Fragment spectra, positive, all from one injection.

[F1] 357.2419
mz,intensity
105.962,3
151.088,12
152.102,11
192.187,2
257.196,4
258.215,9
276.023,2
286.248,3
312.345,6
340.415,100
The ion is C23H33O3+. A better scan would help confirm this. Much of the strong signal is not assigned to this ion. RT = 5060 s CE 35.

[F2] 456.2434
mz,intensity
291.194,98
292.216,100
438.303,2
Tentative composition C25H36NaO6+. What was isolated is the M+1 isotope of that ion. RT = 4966 s CE 35.

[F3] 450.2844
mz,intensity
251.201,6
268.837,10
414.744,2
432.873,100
Tentative composition C25H40NO6+. This ion alone may not settle the call. Much of the strong signal is not assigned to this ion. RT = 5037 s CE 35.

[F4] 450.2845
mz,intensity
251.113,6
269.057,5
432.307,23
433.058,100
Tentative composition C25H40NO6+. This ion alone may not settle the call. Much of the strong signal is not assigned to this ion. RT = 4980 s CE 35.

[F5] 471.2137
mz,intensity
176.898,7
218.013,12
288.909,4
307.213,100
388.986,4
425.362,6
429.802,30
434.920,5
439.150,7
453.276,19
Tentative composition C25H36KO6+. This ion alone may not settle the call. RT = 4967 s CE 35.
Fragment ions: 307.213: C15H31O6+; 218.013: C13H7KO+•

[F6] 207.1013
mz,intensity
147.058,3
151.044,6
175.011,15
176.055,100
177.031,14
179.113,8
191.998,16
The ion is C12H15O3+. A better scan would help confirm this. Much of the strong signal is not assigned to this ion. RT = 5170 s CE 35.

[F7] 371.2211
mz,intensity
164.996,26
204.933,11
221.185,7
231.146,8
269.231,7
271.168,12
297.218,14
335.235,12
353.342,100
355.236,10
The ion is C23H31O4+. A better scan would help confirm this. Much of the strong signal is not assigned to this ion. RT = 5054 s CE 35.

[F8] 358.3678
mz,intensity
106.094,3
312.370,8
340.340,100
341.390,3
Tentative composition C22H48NO2+. Much of the strong signal is not assigned to this ion. RT = 5105 s CE 35.

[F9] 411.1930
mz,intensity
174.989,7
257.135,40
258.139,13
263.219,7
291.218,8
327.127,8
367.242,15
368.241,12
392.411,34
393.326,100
Tentative composition C23H32KO4+. This ion alone may not settle the call. Much of the strong signal is not assigned to this ion. RT = 4990 s CE 35.

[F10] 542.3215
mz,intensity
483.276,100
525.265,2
The ion is C26H50NNaO7P+. This ion alone may not settle the call. RT = 4910 s CE 35.

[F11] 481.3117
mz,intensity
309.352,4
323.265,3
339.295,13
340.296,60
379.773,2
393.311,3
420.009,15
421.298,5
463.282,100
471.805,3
Tentative composition C23H47NO7P+. What was isolated is the M+1 isotope of that ion. RT = 5126 s CE 35.

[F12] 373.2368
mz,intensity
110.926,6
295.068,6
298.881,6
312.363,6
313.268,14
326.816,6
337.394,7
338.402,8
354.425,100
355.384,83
The ion is C23H33O4+. A better scan would help confirm this. Much of the strong signal is not assigned to this ion. RT = 4946 s CE 35.

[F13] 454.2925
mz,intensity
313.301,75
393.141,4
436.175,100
The ion is C21H45NO7P+. Much of the strong signal is not assigned to this ion. RT = 4991 s CE 35.

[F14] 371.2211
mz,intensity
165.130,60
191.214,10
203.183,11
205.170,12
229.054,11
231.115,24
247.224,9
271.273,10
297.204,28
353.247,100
The ion is C23H31O4+. A better scan would help confirm this. Much of the strong signal is not assigned to this ion. RT = 5026 s CE 35.

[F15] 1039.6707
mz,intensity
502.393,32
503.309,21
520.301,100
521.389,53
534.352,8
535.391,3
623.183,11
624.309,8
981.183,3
The ion is C52H101N2O14P2+. This ion alone may not settle the call. Much of the strong signal is not assigned to this ion. RT = 4907 s CE 35.

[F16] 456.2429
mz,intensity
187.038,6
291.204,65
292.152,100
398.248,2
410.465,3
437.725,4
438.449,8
Tentative composition C25H36NaO6+. What was isolated is the M+1 isotope of that ion. RT = 5036 s CE 35.

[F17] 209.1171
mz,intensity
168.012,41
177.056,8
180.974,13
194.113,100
Tentative composition C12H17O3+. Much of the strong signal is not assigned to this ion. RT = 4884 s CE 35.

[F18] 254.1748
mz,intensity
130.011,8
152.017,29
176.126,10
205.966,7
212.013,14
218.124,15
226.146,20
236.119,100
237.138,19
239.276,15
Tentative composition C14H24NO3+. A better scan would help confirm this. Much of the strong signal is not assigned to this ion. RT = 5047 s CE 35.

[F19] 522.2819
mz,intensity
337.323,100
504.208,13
Tentative composition C24H45NO9P+. A better scan would help confirm this. Much of the strong signal is not assigned to this ion. RT = 5193 s CE 35.

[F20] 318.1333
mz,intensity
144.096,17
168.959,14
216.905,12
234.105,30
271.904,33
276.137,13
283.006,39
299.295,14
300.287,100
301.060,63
Tentative composition C17H20NO5+. A better scan would help confirm this. Much of the strong signal is not assigned to this ion. RT = 5201 s CE 35.

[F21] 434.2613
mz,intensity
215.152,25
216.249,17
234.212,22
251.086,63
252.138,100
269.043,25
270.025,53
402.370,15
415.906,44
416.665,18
The ion is C25H37O6+. What was isolated is the M+1 isotope of that ion. RT = 4960 s CE 35.

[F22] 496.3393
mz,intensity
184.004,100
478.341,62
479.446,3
Tentative composition C24H51NO7P+. RT = 5086 s CE 35.

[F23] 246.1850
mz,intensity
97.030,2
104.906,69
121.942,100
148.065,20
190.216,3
Tentative composition C16H24NO+. Much of the strong signal is not assigned to this ion. RT = 4946 s CE 35.

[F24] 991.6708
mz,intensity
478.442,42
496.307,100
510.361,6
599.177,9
Tentative composition C48H101N2O14P2+. RT = 5203 s CE 35.
Fragment ions: 496.307: C30H42NO5+

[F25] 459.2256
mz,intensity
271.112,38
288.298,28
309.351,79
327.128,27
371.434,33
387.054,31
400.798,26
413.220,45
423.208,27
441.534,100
Precursor loses CH2O2 to 413.220. Formula: undetermined. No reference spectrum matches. RT = 4881 s CE 35.

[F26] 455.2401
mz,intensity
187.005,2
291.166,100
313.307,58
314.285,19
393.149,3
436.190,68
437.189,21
Tentative composition C25H36NaO6+. A better scan would help confirm this. Much of the strong signal is not assigned to this ion. The spectrum may be mixed. RT = 5021 s CE 35.

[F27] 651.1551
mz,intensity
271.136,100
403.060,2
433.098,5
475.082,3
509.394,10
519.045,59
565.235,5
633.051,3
Tentative composition C29H31O17+. A better scan would help confirm this. Much of the strong signal is not assigned to this ion. RT = 5052 s CE 35.

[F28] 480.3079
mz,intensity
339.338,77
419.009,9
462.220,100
Tentative composition C23H47NO7P+. A better scan would help confirm this. Much of the strong signal is not assigned to this ion. RT = 5124 s CE 35.

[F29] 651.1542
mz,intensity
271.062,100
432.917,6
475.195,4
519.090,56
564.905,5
The ion is C29H31O17+. A better scan would help confirm this. RT = 5110 s CE 35.

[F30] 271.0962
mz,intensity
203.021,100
Tentative composition C16H15O4+. This ion alone may not settle the call. Much of the strong signal is not assigned to this ion. RT = 4970 s CE 35.

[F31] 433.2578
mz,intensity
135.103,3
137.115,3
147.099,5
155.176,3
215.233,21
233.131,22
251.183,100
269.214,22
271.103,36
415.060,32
The ion is C25H37O6+. A better scan would help confirm this. RT = 4954 s CE 35.

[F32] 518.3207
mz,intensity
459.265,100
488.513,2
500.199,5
The ion is C24H50NNaO7P+. This ion alone may not settle the call. Much of the strong signal is not assigned to this ion. RT = 5210 s CE 35.

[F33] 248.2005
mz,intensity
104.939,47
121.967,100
The ion is C16H26NO+. A better scan would help confirm this. Much of the strong signal is not assigned to this ion. RT = 5178 s CE 35.

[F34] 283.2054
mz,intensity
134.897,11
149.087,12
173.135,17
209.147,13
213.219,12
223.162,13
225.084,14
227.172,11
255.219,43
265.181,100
Tentative composition C20H27O+. A better scan would help confirm this. Much of the strong signal is not assigned to this ion. RT = 4946 s CE 35.

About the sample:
Listed for the study as a whole: Petroselinum crispum, blank sample
MS platform: LTQ-FT (Thermo Fisher Scientific)
This injection: organism: Petroselinum crispum; cultivar: Paramount; treatment: greenhouse grown, 34S labeled; tissue: shoot
Dataset: LC-MS analysis of parsley
Accession: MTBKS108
